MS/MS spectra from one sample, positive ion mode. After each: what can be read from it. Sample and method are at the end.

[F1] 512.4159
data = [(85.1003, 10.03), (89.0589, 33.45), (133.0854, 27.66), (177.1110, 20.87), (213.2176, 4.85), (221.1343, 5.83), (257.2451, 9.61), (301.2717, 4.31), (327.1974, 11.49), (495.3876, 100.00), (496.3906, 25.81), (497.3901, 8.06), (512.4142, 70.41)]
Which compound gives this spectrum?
Tentatively Dodecylheptaglycol, CCCCCCCCCCCCOCCOCCOCCOCCOCCOCCOCCO or a related isomer (C26H54O8, [M+NH4]+). Class: Organooxygen compounds. It comes off at 6.6 min.
Assigned peaks: 512.4142 C26H58NO8+ precursor; 495.3876 C26H55O8+ loss of NH3; 133.0854 C6H13O3+; 89.0589 C4H9O2+; 85.1003 C6H13+
Chance of each structure for C26H54O8 [M+NH4]+: 69% Dodecylheptaglycol, CCCCCCCCCCCCOCCOCCOCCOCCOCCOCCOCCO; 31% not listed

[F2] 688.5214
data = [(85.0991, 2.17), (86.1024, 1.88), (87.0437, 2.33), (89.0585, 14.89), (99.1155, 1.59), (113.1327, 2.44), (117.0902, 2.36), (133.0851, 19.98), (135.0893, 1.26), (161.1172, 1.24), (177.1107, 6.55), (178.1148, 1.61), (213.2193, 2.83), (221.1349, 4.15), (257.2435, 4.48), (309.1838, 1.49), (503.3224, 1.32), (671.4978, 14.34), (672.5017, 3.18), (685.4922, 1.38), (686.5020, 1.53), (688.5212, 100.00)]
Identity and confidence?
The ion is C34H74NO12+. This scan alone may not settle the call. It comes off at 6.6 min.

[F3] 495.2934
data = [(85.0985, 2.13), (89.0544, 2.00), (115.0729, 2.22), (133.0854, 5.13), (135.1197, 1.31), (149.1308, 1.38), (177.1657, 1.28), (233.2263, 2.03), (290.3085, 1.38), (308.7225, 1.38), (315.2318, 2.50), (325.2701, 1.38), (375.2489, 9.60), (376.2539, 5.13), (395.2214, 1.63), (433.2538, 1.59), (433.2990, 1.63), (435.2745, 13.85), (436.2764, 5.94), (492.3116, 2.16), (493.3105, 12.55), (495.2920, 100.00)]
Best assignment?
Tentative composition C25H44NaO8+. This scan alone may not settle the call. It comes off at 6.7 min.
Assigned peaks: 495.2920 C25H44NaO8+ precursor; 435.2745 C25H39O6+ loss of H5NaO2; 433.2538 C23H38NaO6+ loss of C2H6O2; 375.2489 C21H36NaO4+ loss of C4H8O4; 325.2701 C18H38NaO3+ loss of C7H6O5; 233.2263 C17H29+; 133.0854 C6H13O3+

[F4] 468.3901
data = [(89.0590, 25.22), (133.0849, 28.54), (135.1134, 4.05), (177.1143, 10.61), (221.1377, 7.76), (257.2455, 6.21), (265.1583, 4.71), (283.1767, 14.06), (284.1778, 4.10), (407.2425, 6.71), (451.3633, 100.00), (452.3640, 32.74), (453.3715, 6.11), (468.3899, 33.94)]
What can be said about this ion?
Likely formula C24H50O7 ([M+NH4]+, ion C24H54NO7+). This scan alone may not settle the call. It comes off at 6.7 min.
Assigned peaks: 468.3899 C24H54NO7+ precursor; 451.3633 C24H51O7+ loss of NH3; 257.2455 C16H33O2+
Chance of each structure for C24H50O7 [M+NH4]+: 27% Hexaethylene glycol monododecyl ether, CCCCCCCCCCCCOCCOCCOCCOCCOCCOCCO; 73% not listed

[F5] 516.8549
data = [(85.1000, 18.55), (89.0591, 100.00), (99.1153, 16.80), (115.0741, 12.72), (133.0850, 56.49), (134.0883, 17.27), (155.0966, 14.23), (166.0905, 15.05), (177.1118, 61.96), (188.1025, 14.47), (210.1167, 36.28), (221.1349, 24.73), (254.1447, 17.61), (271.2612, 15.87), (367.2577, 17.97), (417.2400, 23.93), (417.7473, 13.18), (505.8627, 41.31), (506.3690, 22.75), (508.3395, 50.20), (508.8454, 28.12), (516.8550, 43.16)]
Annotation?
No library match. No confident formula. Small ions: 89.0591 C4H9O2+, 85.1000 C6H13+. Possible markers: 89.0591 (polyethylene glycol unit). It comes off at 6.8 min.

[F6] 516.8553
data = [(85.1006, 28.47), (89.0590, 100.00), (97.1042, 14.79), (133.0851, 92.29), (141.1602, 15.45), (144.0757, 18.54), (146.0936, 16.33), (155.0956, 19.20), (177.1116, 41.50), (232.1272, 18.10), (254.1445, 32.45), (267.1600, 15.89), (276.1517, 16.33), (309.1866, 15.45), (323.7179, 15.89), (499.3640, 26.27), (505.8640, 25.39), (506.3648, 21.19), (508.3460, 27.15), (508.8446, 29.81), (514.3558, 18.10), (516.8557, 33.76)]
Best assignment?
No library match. No confident formula. Small ions: 144.0757 C5H10N3O2+, 89.0590 C4H9O2+, 85.1006 C6H13+. Possible markers: 89.0590 (polyethylene glycol unit). It comes off at 6.7 min.

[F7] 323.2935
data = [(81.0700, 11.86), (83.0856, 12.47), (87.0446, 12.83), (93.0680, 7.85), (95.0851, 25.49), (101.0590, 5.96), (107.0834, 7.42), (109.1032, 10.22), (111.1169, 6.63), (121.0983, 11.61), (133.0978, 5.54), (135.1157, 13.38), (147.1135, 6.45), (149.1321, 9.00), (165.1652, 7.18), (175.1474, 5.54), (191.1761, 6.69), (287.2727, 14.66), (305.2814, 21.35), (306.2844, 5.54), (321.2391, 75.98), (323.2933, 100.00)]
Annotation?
The ion is C21H39O2+. It comes off at 6.7 min.
Assigned peaks: 323.2933 C21H39O2+ precursor; 305.2814 C21H37O+ loss of H2O; 287.2727 C21H35+ loss of 2 H2O; 175.1474 C13H19+ loss of C8H20O2; 149.1321 C11H17+ loss of C10H22O2; 135.1157 C10H15+ loss of C11H24O2; 111.1169 C8H15+; 101.0590 C5H9O2+; 95.0851 C7H11+; 87.0446 C4H7O2+; 83.0856 C6H11+; 81.0700 C6H9+

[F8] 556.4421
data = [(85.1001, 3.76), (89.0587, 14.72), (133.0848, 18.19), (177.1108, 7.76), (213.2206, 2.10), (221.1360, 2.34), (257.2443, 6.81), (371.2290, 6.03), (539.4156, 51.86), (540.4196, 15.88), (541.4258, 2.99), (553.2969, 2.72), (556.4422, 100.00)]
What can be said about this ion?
Tentatively Octaethylene glycol monododecyl ether, CCCCCCCCCCCCOCCOCCOCCOCCOCCOCCOCCOCCO or a related isomer (C28H58O9, [M+NH4]+). Class: Organooxygen compounds. It comes off at 6.6 min.
Assigned peaks: 556.4422 C28H62NO9+ precursor; 539.4156 C28H59O9+ loss of NH3; 371.2290 C16H35O9+ loss of C12H27N; 213.2206 C14H29O+; 133.0848 C6H13O3+; 89.0587 C4H9O2+; 85.1001 C6H13+
Chance of each structure for C28H58O9 [M+NH4]+: 64% Octaethylene glycol monododecyl ether, CCCCCCCCCCCCOCCOCCOCCOCCOCCOCCOCCOCCO; 36% not listed

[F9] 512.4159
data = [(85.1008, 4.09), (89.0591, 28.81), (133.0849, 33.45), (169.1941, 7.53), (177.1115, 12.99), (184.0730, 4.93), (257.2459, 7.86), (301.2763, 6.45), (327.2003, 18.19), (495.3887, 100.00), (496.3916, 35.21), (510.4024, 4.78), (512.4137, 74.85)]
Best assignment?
Tentatively Dodecylheptaglycol, CCCCCCCCCCCCOCCOCCOCCOCCOCCOCCOCCO or a related isomer (C26H54O8, [M+NH4]+). It comes off at 6.6 min.
Assigned peaks: 512.4137 C26H58NO8+ precursor; 495.3887 C26H55O8+ loss of NH3; 327.2003 C14H31O8+ loss of C12H27N; 257.2459 C16H33O2+; 169.1941 C12H25+; 133.0849 C6H13O3+; 89.0591 C4H9O2+; 85.1008 C6H13+
Chance of each structure for C26H54O8 [M+NH4]+: 69% Dodecylheptaglycol, CCCCCCCCCCCCOCCOCCOCCOCCOCCOCCOCCO; 31% not listed

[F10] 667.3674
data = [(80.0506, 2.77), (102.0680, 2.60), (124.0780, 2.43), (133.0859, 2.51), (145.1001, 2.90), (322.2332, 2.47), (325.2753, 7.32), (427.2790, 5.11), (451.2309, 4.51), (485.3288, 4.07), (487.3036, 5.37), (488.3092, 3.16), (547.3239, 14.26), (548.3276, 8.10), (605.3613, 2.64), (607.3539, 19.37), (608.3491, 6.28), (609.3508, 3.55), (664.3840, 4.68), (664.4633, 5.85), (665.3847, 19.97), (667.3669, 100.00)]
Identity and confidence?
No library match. No confident formula. Losses from the precursor: C6H12O6 to 487.3036. Small ions: 145.1001 C11H13+, 133.0859 C6H13O3+. It comes off at 6.7 min.

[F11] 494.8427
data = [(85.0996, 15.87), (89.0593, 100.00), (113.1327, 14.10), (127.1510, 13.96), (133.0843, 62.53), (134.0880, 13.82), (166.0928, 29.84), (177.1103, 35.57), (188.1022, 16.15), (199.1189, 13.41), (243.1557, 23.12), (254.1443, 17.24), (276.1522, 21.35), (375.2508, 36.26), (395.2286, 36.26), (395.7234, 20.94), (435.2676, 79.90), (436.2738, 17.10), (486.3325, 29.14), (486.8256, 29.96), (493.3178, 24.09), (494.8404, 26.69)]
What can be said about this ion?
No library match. No confident formula. Small ions: 113.1327 C8H17+, 89.0593 C4H9O2+. Possible markers: 89.0593 (polyethylene glycol unit). It comes off at 6.8 min.

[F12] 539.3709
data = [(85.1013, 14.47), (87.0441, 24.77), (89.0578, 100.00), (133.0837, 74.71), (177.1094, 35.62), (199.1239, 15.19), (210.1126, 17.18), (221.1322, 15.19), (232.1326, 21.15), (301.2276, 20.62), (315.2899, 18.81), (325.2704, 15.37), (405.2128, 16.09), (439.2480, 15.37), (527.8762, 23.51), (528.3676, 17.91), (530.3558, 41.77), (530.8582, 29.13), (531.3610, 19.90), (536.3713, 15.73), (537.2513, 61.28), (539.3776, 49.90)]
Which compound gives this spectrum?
Tentative composition C27H53O10+. The selected precursor is its M+2 isotope peak. It comes off at 6.7 min.

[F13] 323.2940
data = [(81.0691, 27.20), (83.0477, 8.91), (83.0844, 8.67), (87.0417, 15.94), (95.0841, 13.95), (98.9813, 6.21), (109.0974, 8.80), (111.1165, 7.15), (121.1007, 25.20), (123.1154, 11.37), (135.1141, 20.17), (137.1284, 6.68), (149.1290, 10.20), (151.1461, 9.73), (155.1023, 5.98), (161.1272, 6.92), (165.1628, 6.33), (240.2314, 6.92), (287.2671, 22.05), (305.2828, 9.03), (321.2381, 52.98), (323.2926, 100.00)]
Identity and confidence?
The ion is C21H39O2+. It comes off at 6.7 min.

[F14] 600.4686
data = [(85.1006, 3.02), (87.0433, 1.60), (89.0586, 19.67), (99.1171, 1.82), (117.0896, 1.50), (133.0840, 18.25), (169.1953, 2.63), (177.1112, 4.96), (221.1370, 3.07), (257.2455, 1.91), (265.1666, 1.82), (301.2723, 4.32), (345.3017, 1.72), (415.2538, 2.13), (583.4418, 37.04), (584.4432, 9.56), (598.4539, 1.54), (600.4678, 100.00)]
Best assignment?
Tentatively Polidocanol, CCCCCCCCCCCCOCCOCCOCCOCCOCCOCCOCCOCCOCCO or a related isomer (C30H62O10, [M+NH4]+). Class: Organooxygen compounds. It comes off at 6.6 min.
Assigned peaks: 600.4678 C30H66NO10+ precursor; 583.4418 C30H63O10+ loss of NH3; 415.2538 C18H39O10+ loss of C12H27N; 301.2723 C18H37O3+; 257.2455 C16H33O2+; 221.1370 C10H21O5+; 169.1953 C12H25+; 99.1171 C7H15+; 89.0586 C4H9O2+; 87.0433 C4H7O2+; 85.1006 C6H13+
Chance of each structure for C30H62O10 [M+NH4]+: 55% Polidocanol, CCCCCCCCCCCCOCCOCCOCCOCCOCCOCCOCCOCCOCCO; 45% not listed

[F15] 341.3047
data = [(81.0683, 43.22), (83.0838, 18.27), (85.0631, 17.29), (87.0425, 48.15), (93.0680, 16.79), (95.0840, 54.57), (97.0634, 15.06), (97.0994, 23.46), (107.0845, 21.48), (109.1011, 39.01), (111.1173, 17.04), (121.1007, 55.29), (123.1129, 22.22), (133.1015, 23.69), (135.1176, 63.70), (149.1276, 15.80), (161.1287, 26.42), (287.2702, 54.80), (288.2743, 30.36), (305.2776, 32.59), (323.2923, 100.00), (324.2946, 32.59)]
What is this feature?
The ion is C21H41O3+. This scan alone may not settle the call. It comes off at 6.7 min.

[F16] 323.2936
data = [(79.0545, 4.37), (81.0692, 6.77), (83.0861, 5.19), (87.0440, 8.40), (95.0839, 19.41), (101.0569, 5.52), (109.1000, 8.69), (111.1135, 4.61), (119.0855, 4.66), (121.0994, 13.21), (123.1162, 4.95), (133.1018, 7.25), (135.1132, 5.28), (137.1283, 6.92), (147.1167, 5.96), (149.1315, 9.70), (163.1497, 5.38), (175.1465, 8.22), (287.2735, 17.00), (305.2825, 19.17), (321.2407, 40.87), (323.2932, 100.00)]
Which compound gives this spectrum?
The ion is C21H39O2+. It comes off at 6.7 min.

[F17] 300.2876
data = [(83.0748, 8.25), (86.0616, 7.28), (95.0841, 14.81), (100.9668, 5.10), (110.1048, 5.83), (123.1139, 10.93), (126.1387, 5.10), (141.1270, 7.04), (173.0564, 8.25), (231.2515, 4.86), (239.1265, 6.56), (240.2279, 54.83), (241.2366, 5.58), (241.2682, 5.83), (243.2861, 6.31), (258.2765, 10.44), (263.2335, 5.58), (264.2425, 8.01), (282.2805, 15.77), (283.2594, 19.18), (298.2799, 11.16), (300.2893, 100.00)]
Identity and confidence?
The ion is C18H38NO2+. This scan alone may not settle the call. It comes off at 6.8 min.

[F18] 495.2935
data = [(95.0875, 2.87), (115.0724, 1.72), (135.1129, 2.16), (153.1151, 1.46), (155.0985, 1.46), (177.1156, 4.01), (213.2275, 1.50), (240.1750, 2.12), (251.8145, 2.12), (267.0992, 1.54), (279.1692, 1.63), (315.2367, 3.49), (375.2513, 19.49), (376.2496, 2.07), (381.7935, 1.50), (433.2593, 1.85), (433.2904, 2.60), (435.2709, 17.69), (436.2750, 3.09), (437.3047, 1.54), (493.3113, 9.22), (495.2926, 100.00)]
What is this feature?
Tentative composition C25H44NaO8+. It comes off at 6.7 min.
Assigned peaks: 495.2926 C25H44NaO8+ precursor; 435.2709 C23H40NaO6+ loss of C2H4O2; 433.2904 C24H42NaO5+ loss of CH2O3

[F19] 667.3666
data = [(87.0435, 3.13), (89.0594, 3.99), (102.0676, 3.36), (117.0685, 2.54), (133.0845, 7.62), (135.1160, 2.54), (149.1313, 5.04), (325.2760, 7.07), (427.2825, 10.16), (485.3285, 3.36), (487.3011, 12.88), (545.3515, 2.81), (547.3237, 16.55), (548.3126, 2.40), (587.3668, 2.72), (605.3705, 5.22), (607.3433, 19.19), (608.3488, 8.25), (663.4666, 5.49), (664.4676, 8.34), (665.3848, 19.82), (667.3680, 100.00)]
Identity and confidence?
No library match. No confident formula. Losses from the precursor: C2H4O2 to 607.3433, C6H12O6 to 487.3011. Small ions: 135.1160 C10H15+, 89.0594 C4H9O2+, 87.0435 C4H7O2+. Possible markers: 89.0594 (polyethylene glycol unit). It comes off at 6.7 min.

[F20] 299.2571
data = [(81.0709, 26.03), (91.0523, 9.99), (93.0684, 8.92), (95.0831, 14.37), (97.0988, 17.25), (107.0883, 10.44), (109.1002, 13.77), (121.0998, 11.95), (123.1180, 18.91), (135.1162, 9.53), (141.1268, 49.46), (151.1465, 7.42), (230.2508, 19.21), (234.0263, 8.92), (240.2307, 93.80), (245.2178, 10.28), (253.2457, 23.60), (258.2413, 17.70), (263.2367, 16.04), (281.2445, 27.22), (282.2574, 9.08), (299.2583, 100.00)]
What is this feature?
The ion is C18H35O3+. This scan alone may not settle the call. It comes off at 6.7 min.

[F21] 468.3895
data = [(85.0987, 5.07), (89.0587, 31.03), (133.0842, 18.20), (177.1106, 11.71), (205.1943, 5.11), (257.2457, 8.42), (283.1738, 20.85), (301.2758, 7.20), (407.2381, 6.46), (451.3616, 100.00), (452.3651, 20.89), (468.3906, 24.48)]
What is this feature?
Tentatively Hexaethylene glycol monododecyl ether, CCCCCCCCCCCCOCCOCCOCCOCCOCCOCCO or a related isomer (C24H50O7, [M+NH4]+). Class: Organooxygen compounds. It comes off at 6.6 min.
Assigned peaks: 468.3906 C24H54NO7+ precursor; 451.3616 C24H51O7+ loss of NH3; 283.1738 C12H27O7+ loss of C12H27N; 257.2457 C16H33O2+; 205.1943 C15H25+
Chance of each structure for C24H50O7 [M+NH4]+: 68% Hexaethylene glycol monododecyl ether, CCCCCCCCCCCCOCCOCCOCCOCCOCCOCCO; 32% not listed

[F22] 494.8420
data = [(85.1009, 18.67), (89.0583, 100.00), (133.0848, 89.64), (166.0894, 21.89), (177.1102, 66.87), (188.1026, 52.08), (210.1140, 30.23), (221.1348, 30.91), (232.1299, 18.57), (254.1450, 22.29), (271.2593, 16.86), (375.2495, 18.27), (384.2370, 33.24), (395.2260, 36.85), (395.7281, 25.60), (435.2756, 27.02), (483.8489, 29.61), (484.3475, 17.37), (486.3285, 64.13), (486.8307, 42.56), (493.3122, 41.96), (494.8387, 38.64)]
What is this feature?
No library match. No confident formula. Small ions: 85.1009 C6H13+. It comes off at 6.8 min.

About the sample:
Species: Homo sapiens
Acquired on: maXis
Study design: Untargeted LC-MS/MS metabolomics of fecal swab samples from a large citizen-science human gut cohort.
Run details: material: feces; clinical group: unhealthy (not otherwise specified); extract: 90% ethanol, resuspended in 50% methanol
Dataset: AmericanGut3K dataset
Tags: Fecal
Repository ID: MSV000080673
